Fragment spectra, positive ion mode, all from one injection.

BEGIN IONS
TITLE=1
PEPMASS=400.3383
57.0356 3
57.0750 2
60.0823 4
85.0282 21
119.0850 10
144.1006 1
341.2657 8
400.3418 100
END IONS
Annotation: Composition C23H46NO4+; not identified further. Likely class: Fatty Acyls. This scan alone may not settle the call. RT 1.6 min.
Peak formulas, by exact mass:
m/z 85.0282 C4H5O2+
m/z 119.0850 C9H11+
m/z 400.3418 C23H46NO4+ (precursor)

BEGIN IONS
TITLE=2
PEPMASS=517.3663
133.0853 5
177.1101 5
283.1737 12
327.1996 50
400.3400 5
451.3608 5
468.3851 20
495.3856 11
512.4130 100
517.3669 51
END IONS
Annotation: Best ion formula, uncertain: C26H54NaO8+. This ion alone may not settle the call. Some main peaks are unassigned, so the spectrum may be mixed. RT 1.7 min.

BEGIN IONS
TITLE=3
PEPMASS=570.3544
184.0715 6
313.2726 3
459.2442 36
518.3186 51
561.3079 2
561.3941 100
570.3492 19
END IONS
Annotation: Best ion formula, uncertain: C30H53NO7P+. This scan alone may not settle the call. Some main peaks are unassigned, so the spectrum may be mixed. RT 1.7 min.

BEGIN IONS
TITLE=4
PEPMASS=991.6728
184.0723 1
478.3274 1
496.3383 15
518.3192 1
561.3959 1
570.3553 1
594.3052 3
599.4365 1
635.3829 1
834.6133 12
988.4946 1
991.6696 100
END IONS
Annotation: Tentatively the lipid LPC 16:0 (C24H50NO7P, [2M+H]+). This ion alone may not settle the call. RT 1.7 min.
Peak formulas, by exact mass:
m/z 184.0723 C5H15NO4P+
m/z 478.3274 C24H49NO6P+
m/z 496.3383 C24H51NO7P+
m/z 561.3959 C30H57O9+
m/z 834.6133 C45H90NO8P2+
m/z 991.6696 C48H101N2O14P2+ (precursor)

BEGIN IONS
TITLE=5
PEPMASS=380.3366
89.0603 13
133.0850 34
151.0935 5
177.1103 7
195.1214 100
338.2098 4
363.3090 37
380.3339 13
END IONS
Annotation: [M+NH4]+ of C20H42O5; probably 3,6,9,12-Tetraoxatetracosan-1-ol, CCCCCCCCCCCCOCCOCCOCCOCCO or a near isomer. Likely class: Organooxygen compounds. RT 1.8 min.
Candidates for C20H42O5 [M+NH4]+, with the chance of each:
3,6,9,12-Tetraoxatetracosan-1-ol, CCCCCCCCCCCCOCCOCCOCCOCCO (79%)
2-[2-[2-[2-(3-methylundecoxy)ethoxy]ethoxy]ethoxy]ethanol, CCCCCCCCC(C)CCOCCOCCOCCOCCO (4%)
not listed (17%)
Peak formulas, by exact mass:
m/z 195.1214 C8H19O5+
m/z 363.3090 C20H43O5+ loss of NH3
m/z 380.3339 C20H46NO5+ (precursor)

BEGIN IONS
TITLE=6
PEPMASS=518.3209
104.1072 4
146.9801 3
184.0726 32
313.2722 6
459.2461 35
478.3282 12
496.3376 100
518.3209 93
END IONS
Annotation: Composition C24H50NNaO7P+; not identified further. RT 1.8 min.

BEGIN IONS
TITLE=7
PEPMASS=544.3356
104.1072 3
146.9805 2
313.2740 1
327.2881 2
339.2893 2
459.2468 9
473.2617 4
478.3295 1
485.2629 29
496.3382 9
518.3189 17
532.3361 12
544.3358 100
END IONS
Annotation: Likely formula C26H52NO7P ([M+Na]+, ion C26H52NNaO7P+). RT 1.9 min.
Peak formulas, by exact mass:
m/z 104.1072 C5H14NO+
m/z 327.2881 C20H39O3+
m/z 339.2893 C21H39O3+
m/z 459.2468 C21H41NaO7P+ loss of C5H11N
m/z 473.2617 C22H43NaO7P+ loss of C4H9N
m/z 485.2629 C23H43NaO7P+ loss of C3H9N
m/z 496.3382 C24H51NO7P+ loss of C2HNa
m/z 518.3189 C24H50NNaO7P+ loss of C2H2
m/z 544.3358 C26H52NNaO7P+ (precursor)

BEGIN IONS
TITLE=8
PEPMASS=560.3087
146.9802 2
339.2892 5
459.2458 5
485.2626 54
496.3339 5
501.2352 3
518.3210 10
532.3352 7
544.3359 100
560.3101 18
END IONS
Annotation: Best ion formula, uncertain: C26H52KNO7P+. This ion alone may not settle the call. Some main peaks are unassigned, so the spectrum may be mixed. RT 1.9 min.

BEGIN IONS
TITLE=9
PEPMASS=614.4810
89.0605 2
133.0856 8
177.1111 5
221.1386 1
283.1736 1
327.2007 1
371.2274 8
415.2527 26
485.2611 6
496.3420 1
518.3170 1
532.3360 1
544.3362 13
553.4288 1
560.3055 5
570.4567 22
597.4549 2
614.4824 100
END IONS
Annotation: [M+NH4]+ of C31H64O10; a weak lead is CCCCCCCCCCCCCOCCOCCOCCOCCOCCOCCOCCOCCOCCO or something close to it. Likely class: Organooxygen compounds. RT 1.9 min.
Candidates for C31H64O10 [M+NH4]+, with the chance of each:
CCCCCCCCCCCCCOCCOCCOCCOCCOCCOCCOCCOCCOCCO (53%)
CC(C)CCCCCCCCCCOCCOCCOCCOCCOCCOCCOCCOCCOCCO (5%)
not listed (42%)
Peak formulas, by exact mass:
m/z 89.0605 C4H9O2+
m/z 133.0856 C6H13O3+
m/z 177.1111 C8H17O4+
m/z 221.1386 C10H21O5+
m/z 327.2007 C14H31O8+
m/z 371.2274 C16H35O9+
m/z 415.2527 C18H39O10+
m/z 597.4549 C31H65O10+ loss of NH3
m/z 614.4824 C31H68NO10+ (precursor)

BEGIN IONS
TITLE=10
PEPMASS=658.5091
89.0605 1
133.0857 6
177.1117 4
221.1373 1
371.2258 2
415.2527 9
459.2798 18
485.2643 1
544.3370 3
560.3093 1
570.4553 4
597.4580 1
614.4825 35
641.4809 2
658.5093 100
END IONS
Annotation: Best ion formula, uncertain: C33H72NO11+. This scan alone may not settle the call. RT 1.9 min.

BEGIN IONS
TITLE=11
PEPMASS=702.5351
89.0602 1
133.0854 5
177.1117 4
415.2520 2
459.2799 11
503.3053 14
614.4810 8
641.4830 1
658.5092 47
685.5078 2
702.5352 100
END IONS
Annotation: No confident match or formula. RT 1.9 min.

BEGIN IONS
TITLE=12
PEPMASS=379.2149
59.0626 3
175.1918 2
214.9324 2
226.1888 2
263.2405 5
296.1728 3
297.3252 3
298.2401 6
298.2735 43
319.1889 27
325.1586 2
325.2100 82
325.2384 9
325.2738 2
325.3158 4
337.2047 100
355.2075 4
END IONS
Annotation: Best ion formula, uncertain: C24H28FN2O+. This scan alone may not settle the call. RT 1.9 min.

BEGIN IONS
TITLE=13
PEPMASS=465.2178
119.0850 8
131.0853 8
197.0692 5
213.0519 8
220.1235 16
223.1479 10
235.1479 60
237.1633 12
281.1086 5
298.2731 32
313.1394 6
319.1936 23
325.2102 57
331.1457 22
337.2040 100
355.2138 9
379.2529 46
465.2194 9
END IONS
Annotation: Fragments with one fitting formula: 131.0853 C10H11+, 119.0850 C9H11+. RT 1.9 min.

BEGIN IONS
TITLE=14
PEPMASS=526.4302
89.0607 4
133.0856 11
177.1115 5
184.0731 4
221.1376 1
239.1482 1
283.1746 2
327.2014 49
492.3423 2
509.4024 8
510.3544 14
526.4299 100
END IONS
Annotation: Likely formula C27H56O8 ([M+NH4]+, ion C27H60NO8+). Likely class: Organooxygen compounds. RT 2.0 min.
Peak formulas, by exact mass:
m/z 327.2014 C14H31O8+
m/z 509.4024 C27H57O8+ loss of NH3
m/z 526.4299 C27H60NO8+ (precursor)

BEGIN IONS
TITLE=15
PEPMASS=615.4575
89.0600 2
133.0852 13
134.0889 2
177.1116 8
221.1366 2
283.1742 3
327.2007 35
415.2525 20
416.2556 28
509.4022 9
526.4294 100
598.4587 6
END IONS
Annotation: Best ion formula, uncertain: C36H64NaO6+. This ion alone may not settle the call. RT 2.0 min.

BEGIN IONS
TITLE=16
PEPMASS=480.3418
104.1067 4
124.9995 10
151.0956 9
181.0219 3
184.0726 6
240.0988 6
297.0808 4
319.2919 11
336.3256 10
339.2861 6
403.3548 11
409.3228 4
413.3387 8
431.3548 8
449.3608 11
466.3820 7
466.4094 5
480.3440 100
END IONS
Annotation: Composition C24H51NO6P+; not identified further. This scan alone may not settle the call. RT 2.0 min.

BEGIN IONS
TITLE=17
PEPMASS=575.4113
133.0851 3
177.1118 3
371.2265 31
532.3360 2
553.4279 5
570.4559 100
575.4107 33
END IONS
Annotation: Best ion formula, uncertain: C29H60NaO9+. This ion alone may not settle the call. Some main peaks are unassigned, so the spectrum may be mixed. RT 2.0 min.

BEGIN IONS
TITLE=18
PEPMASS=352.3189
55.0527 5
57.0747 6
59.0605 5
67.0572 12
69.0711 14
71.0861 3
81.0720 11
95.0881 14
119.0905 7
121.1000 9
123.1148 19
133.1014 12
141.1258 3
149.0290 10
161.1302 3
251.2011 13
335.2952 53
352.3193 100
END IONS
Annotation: Composition C22H42NO2+; not identified further. This scan alone may not settle the call. RT 2.0 min.

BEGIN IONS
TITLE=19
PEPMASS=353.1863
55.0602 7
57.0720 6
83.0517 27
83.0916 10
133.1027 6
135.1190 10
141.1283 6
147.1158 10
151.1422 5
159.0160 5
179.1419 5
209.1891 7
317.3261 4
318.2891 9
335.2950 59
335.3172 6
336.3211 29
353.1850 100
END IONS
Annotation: Best ion formula, uncertain: C21H25N2O3+. This scan alone may not settle the call. RT 2.0 min.

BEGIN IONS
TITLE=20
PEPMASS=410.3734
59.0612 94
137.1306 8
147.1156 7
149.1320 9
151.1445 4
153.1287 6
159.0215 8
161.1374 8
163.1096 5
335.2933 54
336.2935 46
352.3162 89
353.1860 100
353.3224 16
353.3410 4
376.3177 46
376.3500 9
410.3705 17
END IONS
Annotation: Fragments with one fitting formula: 149.1320 C11H17+, 59.0612 C2H7N2+. RT 2.1 min.

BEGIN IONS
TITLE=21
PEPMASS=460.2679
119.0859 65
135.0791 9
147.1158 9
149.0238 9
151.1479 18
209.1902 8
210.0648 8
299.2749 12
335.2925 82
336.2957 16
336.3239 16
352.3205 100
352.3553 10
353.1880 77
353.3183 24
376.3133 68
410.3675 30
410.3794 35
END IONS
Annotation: Fragments with one fitting formula: 151.1479 C11H19+, 147.1158 C11H15+, 119.0859 C9H11+. RT 2.1 min.

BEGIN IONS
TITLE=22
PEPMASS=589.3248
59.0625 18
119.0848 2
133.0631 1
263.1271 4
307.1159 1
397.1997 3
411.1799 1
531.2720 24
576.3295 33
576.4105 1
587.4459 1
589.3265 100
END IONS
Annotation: Best ion formula, uncertain: C35H45N2O6+. This ion alone may not settle the call. RT 2.1 min.

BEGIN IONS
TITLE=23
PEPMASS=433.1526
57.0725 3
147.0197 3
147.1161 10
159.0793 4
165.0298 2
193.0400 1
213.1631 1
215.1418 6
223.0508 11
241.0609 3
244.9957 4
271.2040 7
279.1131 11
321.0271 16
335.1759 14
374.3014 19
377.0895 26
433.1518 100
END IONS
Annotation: Neutral losses: C4H8 to 377.0895, H3PO4 to 335.1759. Fragments with one fitting formula: 147.1161 C11H15+. RT 2.1 min.

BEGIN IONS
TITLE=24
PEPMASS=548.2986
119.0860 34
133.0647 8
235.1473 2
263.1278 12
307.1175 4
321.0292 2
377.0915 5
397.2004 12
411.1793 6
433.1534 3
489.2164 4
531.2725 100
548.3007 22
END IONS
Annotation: Likely formula C33H38O6 ([M+NH4]+, ion C33H42NO6+). RT 2.1 min.
Peak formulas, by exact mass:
m/z 119.0860 C9H11+
m/z 133.0647 C9H9O+
m/z 263.1278 C15H19O4+
m/z 397.2004 C24H29O5+
m/z 411.1793 C24H27O6+
m/z 531.2725 C33H39O6+ loss of NH3
m/z 548.3007 C33H42NO6+ (precursor)

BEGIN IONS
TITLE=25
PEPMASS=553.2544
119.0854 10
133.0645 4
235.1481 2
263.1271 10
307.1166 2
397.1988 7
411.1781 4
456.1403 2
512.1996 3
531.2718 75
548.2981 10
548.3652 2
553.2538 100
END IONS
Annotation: Best ion formula, uncertain: C33H38NaO6+. This ion alone may not settle the call. RT 2.1 min.

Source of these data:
Source: Homo sapiens
Study design: Human plasma lipidomics after dietary interventions: a saturated versus monounsaturated fat diet for 4 weeks, or overfeeding for 2 weeks. Runs are mostly individual plasma samples plus reference pooled samples.
This injection: material: plasma
Project: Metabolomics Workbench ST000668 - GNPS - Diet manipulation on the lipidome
